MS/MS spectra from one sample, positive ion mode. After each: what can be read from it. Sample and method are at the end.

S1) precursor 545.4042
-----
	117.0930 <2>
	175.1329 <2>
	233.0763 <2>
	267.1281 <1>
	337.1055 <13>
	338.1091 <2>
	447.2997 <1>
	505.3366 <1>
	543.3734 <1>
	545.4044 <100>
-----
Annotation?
Best ion formula, uncertain: C28H58NaO8+. Another ion of the same compound would help confirm this. Observed at 7.9 min.

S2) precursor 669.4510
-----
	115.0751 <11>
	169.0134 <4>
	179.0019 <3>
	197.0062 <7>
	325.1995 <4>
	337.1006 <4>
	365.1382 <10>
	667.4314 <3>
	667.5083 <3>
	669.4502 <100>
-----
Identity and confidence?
Ranked ion formulas (unconfirmed): C37H66O8P+ 0.27. Observed at 8.9 min.

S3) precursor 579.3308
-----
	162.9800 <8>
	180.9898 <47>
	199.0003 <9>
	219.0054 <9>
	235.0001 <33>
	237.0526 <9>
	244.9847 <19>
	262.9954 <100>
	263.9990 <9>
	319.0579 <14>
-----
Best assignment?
Ion C28H52O10P+, likely [M+H]+ of C28H51O10P; structure open. A better scan would help confirm this. (p = 0.77). Observed at 8.3 min.
Structure candidates for C28H51O10P [M+H]+, most likely first: CCCCOC(=O)CC(C(=O)OCCCC)P(=O)(OCCCC)C(CC(=O)OCCCC)C(=O)OCCCC (in silico) 0.13; other 0.87
Peak formulas, by exact mass: m/z 162.9800 C4H4O5P+; m/z 180.9898 C4H6O6P+; m/z 244.9847 C8H6O7P+

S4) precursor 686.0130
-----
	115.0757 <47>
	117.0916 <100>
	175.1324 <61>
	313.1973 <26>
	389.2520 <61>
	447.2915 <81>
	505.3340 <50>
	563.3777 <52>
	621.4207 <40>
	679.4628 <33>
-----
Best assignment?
No annotation. Observed at 9.1 min.

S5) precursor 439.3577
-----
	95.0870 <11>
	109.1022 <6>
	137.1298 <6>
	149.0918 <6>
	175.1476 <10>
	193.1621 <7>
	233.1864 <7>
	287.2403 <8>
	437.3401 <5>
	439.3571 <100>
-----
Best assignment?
Best ion formula, uncertain: C30H47O2+. (p = 0.87). Observed at 9.1 min.
Peak formulas, by exact mass: m/z 95.0870 C7H11+; m/z 109.1022 C8H13+; m/z 175.1476 C13H19+; m/z 439.3571 C30H47O2+ (precursor)

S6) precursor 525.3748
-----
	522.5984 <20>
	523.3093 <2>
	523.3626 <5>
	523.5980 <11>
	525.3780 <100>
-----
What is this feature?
Composition C28H54NaO7+; not identified further. A better scan would help confirm this. Observed at 8.6 min.

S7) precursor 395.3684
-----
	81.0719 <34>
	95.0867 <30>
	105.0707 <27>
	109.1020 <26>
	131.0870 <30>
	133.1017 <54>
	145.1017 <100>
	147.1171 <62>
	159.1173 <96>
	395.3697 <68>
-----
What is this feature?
Ion C29H47+, likely [M+H-2H2O]+ of C29H50O2; structure open. Class: Steroids and steroid derivatives. (p = 0.90). Observed at 7.9 min.
Peak formulas, by exact mass: m/z 95.0867 C7H11+; m/z 105.0707 C8H9+; m/z 109.1020 C8H13+; m/z 131.0870 C10H11+; m/z 133.1017 C10H13+; m/z 145.1017 C11H13+; m/z 147.1171 C11H15+; m/z 159.1173 C12H15+; m/z 395.3697 C29H47+ (precursor)

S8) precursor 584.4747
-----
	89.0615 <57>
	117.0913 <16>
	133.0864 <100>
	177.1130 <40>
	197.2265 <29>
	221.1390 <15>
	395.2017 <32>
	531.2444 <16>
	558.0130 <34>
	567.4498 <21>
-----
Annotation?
[M+NH4]+ of C30H62O9; a weak lead is CCCCCCCCCCCCCCOCCOCCOCCOCCOCCOCCOCCOCCO or something close to it. A better scan would help confirm this. (p = 0.53). Observed at 8.1 min.
Structure candidates for C30H62O9 [M+NH4]+, most likely first: CCCCCCCCCCCCCCOCCOCCOCCOCCOCCOCCOCCOCCO 0.53; other 0.47
Peak formulas, by exact mass: m/z 117.0913 C6H13O2+; m/z 133.0864 C6H13O3+; m/z 177.1130 C8H17O4+; m/z 197.2265 C14H29+; m/z 221.1390 C10H21O5+; m/z 567.4498 C30H63O9+ (loss of NH3)

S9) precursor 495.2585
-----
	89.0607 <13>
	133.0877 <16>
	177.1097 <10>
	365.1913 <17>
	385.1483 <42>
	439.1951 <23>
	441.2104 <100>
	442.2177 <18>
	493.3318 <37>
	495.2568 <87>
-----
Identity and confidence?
Neutral losses: C4H8 to 439.1951. By mass alone: 89.0607 C4H9O2+. Observed at 8.1 min.

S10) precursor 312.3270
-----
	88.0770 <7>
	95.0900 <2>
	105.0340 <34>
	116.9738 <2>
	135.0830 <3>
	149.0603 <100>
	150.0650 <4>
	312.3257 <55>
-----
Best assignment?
Composition C20H42NO+; not identified further. A better scan would help confirm this. Much of the strong signal is not assigned to this ion. Observed at 8.9 min.

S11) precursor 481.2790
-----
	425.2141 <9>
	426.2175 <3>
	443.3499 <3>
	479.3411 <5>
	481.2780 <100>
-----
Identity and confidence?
Ion C24H42NaO8+, likely [M+Na]+ of C24H42O8; structure open. Class: Carboxylic acids and derivatives. Another ion of the same compound would help confirm this. (p = 0.90). Observed at 8.2 min.
Peak formulas, by exact mass: m/z 425.2141 C20H34NaO8+ (loss of C4H8); m/z 481.2780 C24H42NaO8+ (precursor)

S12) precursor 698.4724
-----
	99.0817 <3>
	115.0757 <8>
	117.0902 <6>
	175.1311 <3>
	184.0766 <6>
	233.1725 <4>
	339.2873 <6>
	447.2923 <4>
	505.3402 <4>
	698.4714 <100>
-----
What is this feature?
Tentatively the lipid PC 30:4 (C38H68NO8P, [M+H]+). A better scan would help confirm this. (p = 0.66). Observed at 9.2 min.
Peak formulas, by exact mass: m/z 99.0817 C6H11O+; m/z 115.0757 C6H11O2+; m/z 117.0902 C6H13O2+; m/z 175.1311 C9H19O3+; m/z 184.0766 C12H10NO+; m/z 233.1725 C12H25O4+; m/z 339.2873 C21H39O3+; m/z 505.3402 C30H50O4P+; m/z 698.4714 C38H69NO8P+ (precursor)

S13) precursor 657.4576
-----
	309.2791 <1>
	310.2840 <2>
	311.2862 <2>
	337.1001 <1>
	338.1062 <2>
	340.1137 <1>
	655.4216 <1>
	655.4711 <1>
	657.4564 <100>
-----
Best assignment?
Composition C34H66NaO10+; not identified further. Another ion of the same compound would help confirm this. Observed at 8.5 min.

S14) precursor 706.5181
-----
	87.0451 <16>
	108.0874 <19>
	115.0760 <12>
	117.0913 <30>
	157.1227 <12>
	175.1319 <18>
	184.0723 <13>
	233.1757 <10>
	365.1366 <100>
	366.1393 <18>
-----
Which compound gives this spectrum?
By mass alone: 87.0451 C4H7O2+. Observed at 9.3 min.

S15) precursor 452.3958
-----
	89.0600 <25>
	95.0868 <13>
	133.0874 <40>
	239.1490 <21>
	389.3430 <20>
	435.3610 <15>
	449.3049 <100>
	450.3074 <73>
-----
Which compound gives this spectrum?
Composition C24H54NO6+; not identified further. A better scan would help confirm this. Much of the strong signal is not assigned to this ion. Observed at 8.1 min.

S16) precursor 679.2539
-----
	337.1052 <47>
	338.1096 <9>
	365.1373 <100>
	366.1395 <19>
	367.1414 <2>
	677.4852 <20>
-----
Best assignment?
Ranked ion formulas (unconfirmed): C40H39O10+ 0.12. Observed at 8.0 min.

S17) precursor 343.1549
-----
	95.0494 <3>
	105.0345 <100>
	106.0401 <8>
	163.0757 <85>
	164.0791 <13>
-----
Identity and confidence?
Tentatively Di(propylene glycol) dibenzoate, CC(COCC(C)OC(=O)c1ccccc1)OC(=O)c1ccccc1 (C20H22O5, [M+H]+). Class: Benzene and substituted derivatives. (p = 0.61). Observed at 7.9 min.
Structure candidates for C20H22O5 [M+H]+, most likely first: Di(propylene glycol) dibenzoate, CC(COCC(C)OC(=O)c1ccccc1)OC(=O)c1ccccc1 0.61; 2-(2-benzoyloxypropoxy)propyl benzoate, CC(COC(=O)c1ccccc1)OCC(C)OC(=O)c1ccccc1 0.11; 3-(3-benzoyloxypropoxy)propyl benzoate, O=C(OCCCOCCCOC(=O)c1ccccc1)c1ccccc1 0.10; 2-(1-benzoyloxypropan-2-yloxy)propyl benzoate, CC(COC(=O)c1ccccc1)OC(C)COC(=O)c1ccccc1 0.09; other 0.09
Peak formulas, by exact mass: m/z 105.0345 C7H5O+; m/z 163.0757 C10H11O2+

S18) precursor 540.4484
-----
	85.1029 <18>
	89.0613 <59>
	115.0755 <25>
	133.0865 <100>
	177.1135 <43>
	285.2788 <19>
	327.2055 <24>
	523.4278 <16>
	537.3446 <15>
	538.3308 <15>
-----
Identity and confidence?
[M+NH4]+ of C28H58O8; a weak lead is CCCCCCCCCCCCCCOCCOCCOCCOCCOCCOCCOCCO or something close to it. Class: Organooxygen compounds. A better scan would help confirm this. (p = 0.53). Observed at 8.1 min.
Structure candidates for C28H58O8 [M+NH4]+, most likely first: CCCCCCCCCCCCCCOCCOCCOCCOCCOCCOCCOCCO 0.53; other 0.47
Peak formulas, by exact mass: m/z 115.0755 C6H11O2+; m/z 285.2788 C18H37O2+

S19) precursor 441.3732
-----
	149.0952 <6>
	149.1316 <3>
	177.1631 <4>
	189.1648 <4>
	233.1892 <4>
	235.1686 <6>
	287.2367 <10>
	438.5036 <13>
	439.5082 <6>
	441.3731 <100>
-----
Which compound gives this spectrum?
Composition C30H49O2+; not identified further. A better scan would help confirm this. (p = 0.94). Observed at 9.0 min.
Structure candidates for C30H48O2 [M+H]+, most likely first: 11-oxo-alpha-amyrin, CC1CCC2(C)CCC3(C)C(=CC(=O)C4C5(C)CCC(O)C(C)(C)C5CCC43C)C2C1C 0.12; other 0.88
Peak formulas, by exact mass: m/z 149.0952 C10H13O+; m/z 149.1316 C11H17+; m/z 177.1631 C13H21+; m/z 189.1648 C14H21+; m/z 233.1892 C16H25O+; m/z 235.1686 C15H23O2+; m/z 287.2367 C20H31O+; m/z 441.3731 C30H49O2+ (precursor)

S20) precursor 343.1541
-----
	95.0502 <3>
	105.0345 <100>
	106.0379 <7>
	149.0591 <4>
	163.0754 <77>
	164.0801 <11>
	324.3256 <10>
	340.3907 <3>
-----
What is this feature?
Tentatively Di(propylene glycol) dibenzoate, CC(COCC(C)OC(=O)c1ccccc1)OC(=O)c1ccccc1 (C20H22O5, [M+H]+). (p = 0.60). Observed at 8.6 min.
Structure candidates for C20H22O5 [M+H]+, most likely first: Di(propylene glycol) dibenzoate, CC(COCC(C)OC(=O)c1ccccc1)OC(=O)c1ccccc1 0.60; 2-(2-benzoyloxypropoxy)propyl benzoate, CC(COC(=O)c1ccccc1)OCC(C)OC(=O)c1ccccc1 0.11; 3-(3-benzoyloxypropoxy)propyl benzoate, O=C(OCCCOCCCOC(=O)c1ccccc1)c1ccccc1 0.10; 2-(1-benzoyloxypropan-2-yloxy)propyl benzoate, CC(COC(=O)c1ccccc1)OC(C)COC(=O)c1ccccc1 0.09; other 0.10
Peak formulas, by exact mass: m/z 105.0345 C7H5O+; m/z 163.0754 C10H11O2+

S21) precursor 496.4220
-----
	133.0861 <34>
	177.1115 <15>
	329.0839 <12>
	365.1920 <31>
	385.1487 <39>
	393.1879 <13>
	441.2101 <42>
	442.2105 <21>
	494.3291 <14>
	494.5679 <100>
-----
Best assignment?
Best ion formula, uncertain: C26H58NO7+. A better scan would help confirm this. Much of the strong signal is not assigned to this ion. Observed at 8.1 min.

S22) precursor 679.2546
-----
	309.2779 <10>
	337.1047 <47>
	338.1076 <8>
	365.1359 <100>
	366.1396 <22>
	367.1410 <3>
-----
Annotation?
Ranked ion formulas (unconfirmed): C40H39O10+ 0.17. Observed at 8.5 min.

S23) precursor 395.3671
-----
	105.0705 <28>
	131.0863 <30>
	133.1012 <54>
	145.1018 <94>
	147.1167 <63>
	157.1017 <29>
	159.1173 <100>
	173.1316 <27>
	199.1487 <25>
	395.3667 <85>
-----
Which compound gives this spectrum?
Best ion formula, uncertain: C29H47+. (p = 0.88). Observed at 9.2 min.
Structure candidates, most likely first: Ikshusterol, CCC(CCC(C)C1CCC2C3C(O)C=C4CC(O)CCC4(C)C3CCC12C)C(C)C as [M+H-2H2O]+ 0.19; Stigmast-4-ene-3,6-diol, CCC(CCC(C)C1CCC2C3CC(O)C4=CC(O)CCC4(C)C3CCC12C)C(C)C as [M+H-2H2O]+ 0.04; CCC(CCC(C)C1CCC2C3C=CC4=CC=CCC4(C)C3CCC12C)C(C)C as [M+H]+ 0.04; other 0.73
Peak formulas, by exact mass: m/z 105.0705 C8H9+; m/z 131.0863 C10H11+; m/z 133.1012 C10H13+; m/z 145.1018 C11H13+; m/z 147.1167 C11H15+; m/z 157.1017 C12H13+; m/z 159.1173 C12H15+; m/z 173.1316 C13H17+; m/z 199.1487 C15H19+; m/z 395.3667 C29H47+ (precursor)

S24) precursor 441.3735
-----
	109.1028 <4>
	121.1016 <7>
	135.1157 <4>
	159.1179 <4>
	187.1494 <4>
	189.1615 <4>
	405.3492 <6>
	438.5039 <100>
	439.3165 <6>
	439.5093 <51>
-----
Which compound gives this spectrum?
Composition C30H49O2+; not identified further. A better scan would help confirm this. Much of the strong signal is not assigned to this ion. Observed at 8.4 min.

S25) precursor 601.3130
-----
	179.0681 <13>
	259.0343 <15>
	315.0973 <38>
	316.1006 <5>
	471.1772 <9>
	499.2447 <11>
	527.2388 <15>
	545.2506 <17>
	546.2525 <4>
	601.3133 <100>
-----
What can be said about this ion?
Ion C28H51NaO10P+, likely [M+Na]+ of C28H51O10P; structure open. A better scan would help confirm this. (p = 0.77). Observed at 8.3 min.
Peak formulas, by exact mass: m/z 471.1772 C20H33NaO9P+; m/z 527.2388 C24H41NaO9P+ (loss of C4H10O); m/z 545.2506 C24H43NaO10P+ (loss of C4H8); m/z 601.3133 C28H51NaO10P+ (precursor)

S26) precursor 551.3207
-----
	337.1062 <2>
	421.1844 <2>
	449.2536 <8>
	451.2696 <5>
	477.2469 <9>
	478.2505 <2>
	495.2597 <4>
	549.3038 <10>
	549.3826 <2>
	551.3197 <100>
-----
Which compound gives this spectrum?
Best ion formula, uncertain: C28H48NaO9+. Another ion of the same compound would help confirm this. (p = 0.56). Observed at 8.4 min.
Peak formulas, by exact mass: m/z 421.1844 C20H30NaO8+; m/z 477.2469 C24H38NaO8+ (loss of C4H10O); m/z 495.2597 C24H40NaO9+ (loss of C4H8); m/z 551.3197 C28H48NaO9+ (precursor)

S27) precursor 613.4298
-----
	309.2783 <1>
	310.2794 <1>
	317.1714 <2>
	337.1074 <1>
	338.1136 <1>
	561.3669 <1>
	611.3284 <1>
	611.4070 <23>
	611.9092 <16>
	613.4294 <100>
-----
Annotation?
Composition C32H62NaO9+; not identified further. Another ion of the same compound would help confirm this. Observed at 8.5 min.

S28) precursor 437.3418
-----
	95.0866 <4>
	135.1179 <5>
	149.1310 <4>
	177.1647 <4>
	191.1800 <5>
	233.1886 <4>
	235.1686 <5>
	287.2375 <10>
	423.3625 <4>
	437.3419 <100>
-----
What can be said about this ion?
Composition C30H45O2+; not identified further. A better scan would help confirm this. (p = 0.95). Observed at 8.9 min.
Structure candidates for C30H44O2 [M+H]+, most likely first: CC1CCC2(C)CCC3(C)C(=CC(=O)C4C5(C)C=CC(=O)C(C)(C)C5CCC43C)C2C1C (in silico) 0.12; CC1(C)CCC2(C)CCC3(C)C(=CC(=O)C4C5(C)C=CC(=O)C(C)(C)C5CCC43C)C2C1 (in silico) 0.06; other 0.82
Peak formulas, by exact mass: m/z 95.0866 C7H11+; m/z 135.1179 C10H15+; m/z 149.1310 C11H17+; m/z 177.1647 C13H21+; m/z 191.1800 C14H23+; m/z 233.1886 C16H25O+; m/z 235.1686 C15H23O2+; m/z 287.2375 C20H31O+; m/z 437.3419 C30H45O2+ (precursor)

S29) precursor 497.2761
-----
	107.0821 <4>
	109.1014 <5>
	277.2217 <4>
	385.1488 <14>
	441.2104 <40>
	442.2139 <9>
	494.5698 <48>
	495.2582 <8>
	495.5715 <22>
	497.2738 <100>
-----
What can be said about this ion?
Composition C28H43NaO4P+; not identified further. Another ion of the same compound would help confirm this. Observed at 8.2 min.

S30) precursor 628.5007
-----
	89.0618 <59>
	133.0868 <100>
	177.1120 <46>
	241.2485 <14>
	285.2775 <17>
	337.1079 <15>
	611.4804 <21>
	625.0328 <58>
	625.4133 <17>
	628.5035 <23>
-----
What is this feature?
Best ion formula, uncertain: C32H70NO10+. A better scan would help confirm this. Observed at 8.0 min.

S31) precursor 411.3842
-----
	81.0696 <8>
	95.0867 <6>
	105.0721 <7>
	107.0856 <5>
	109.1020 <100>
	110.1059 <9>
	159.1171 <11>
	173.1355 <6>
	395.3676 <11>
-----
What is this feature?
Ion C26H51O3+, likely [M+H]+ of C26H50O3; structure open. A better scan would help confirm this. (p = 0.86). Observed at 9.3 min.
Peak formulas, by exact mass: m/z 81.0696 C6H9+; m/z 95.0867 C7H11+; m/z 107.0856 C8H11+; m/z 109.1020 C8H13+; m/z 159.1171 C12H15+

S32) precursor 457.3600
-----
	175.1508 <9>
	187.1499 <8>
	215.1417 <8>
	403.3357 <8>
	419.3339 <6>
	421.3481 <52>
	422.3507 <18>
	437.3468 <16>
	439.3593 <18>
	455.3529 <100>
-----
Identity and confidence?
Best ion formula, uncertain: C30H47O3+. The selected precursor is its M+2 isotope peak. Observed at 8.1 min.

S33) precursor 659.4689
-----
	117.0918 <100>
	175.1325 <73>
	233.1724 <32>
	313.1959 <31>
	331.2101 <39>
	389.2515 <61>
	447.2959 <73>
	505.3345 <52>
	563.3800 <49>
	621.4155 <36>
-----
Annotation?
Ranked ion formulas (unconfirmed): C36H67O10+ 0.10. Observed at 8.8 min.

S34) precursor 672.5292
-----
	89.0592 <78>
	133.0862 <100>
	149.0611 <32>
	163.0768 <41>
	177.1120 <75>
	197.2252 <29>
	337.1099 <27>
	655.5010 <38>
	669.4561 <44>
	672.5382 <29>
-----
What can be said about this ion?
Best ion formula, uncertain: C34H74NO11+. A better scan would help confirm this. (p = 0.71). Observed at 8.1 min.
Structure candidates for C34H70O11 [M+NH4]+, most likely first: CCCCCCCCCCCCCCOCCOCCOCCOCCOCCOCCOCCOCCOCCOCCO 0.24; CCCCCCCOCCOCCOCCOCCOCCOCCOCCOCCOCCOCCOCCCCCCC 0.04; CCCCCCCCOCCOCCOCCOCCOCCOCCOCCOCCOCCOCCOCCCCCC 0.03; other 0.69
Peak formulas, by exact mass: m/z 89.0592 C4H9O2+; m/z 133.0862 C6H13O3+; m/z 149.0611 C9H9O2+; m/z 163.0768 C10H11O2+; m/z 177.1120 C8H17O4+; m/z 197.2252 C14H29+; m/z 655.5010 C34H71O11+ (loss of NH3)

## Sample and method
Source: Homo sapiens
Acquired on: maXis
Preparation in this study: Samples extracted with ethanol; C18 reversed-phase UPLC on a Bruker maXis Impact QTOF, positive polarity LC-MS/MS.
Run details: clinical group: healthy late preterm infant; material: oral cavity swab; method: C18 RP-UPLC maXis Impact positive mode
MassIVE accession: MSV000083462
